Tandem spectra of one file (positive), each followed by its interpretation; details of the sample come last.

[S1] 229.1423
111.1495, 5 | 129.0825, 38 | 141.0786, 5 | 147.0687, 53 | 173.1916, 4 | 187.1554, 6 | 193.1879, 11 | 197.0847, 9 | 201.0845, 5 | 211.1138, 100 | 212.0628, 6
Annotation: The ion is C12H21O4+. A better scan would help confirm this. Much of the strong signal is not assigned to this ion. Elutes at 10.5 min.

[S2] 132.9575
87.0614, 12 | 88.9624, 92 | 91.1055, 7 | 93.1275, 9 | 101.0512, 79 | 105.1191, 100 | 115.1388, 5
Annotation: Reads as inorganic or metal-containing ion. A better scan would help confirm this. Elutes at 10.5 min.

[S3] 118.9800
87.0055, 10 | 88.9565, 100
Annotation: Reads as inorganic or metal-containing ion. Elutes at 10.5 min.

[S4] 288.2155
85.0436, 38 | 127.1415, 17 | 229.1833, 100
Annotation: Best ion formula, uncertain: C15H30NO4+. A better scan would help confirm this. Much of the strong signal is not assigned to this ion. Elutes at 10.5 min.

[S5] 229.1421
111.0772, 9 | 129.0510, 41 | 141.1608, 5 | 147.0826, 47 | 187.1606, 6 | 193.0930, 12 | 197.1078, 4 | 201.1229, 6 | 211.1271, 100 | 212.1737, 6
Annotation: Best ion formula, uncertain: C12H21O4+. A better scan would help confirm this. Much of the strong signal is not assigned to this ion. Elutes at 10.5 min.

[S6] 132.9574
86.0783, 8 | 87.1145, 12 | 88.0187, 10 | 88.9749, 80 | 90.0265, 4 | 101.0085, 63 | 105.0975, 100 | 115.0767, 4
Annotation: Reads as inorganic or metal-containing ion. A better scan would help confirm this. Elutes at 10.5 min.

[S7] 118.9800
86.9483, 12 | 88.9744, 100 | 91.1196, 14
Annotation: Reads as inorganic or metal-containing ion. Elutes at 10.5 min.

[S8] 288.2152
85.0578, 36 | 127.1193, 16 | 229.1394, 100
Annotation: Best ion formula, uncertain: C15H30NO4+. A better scan would help confirm this. Much of the strong signal is not assigned to this ion. Elutes at 10.5 min.

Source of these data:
Species: Homo sapiens
Instrument: LTQ Orbitrap Velos (Thermo Scientific)
Study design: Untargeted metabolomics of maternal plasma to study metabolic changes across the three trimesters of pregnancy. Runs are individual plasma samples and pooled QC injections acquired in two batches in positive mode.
Sample metadata: material: maternal plasma
Title: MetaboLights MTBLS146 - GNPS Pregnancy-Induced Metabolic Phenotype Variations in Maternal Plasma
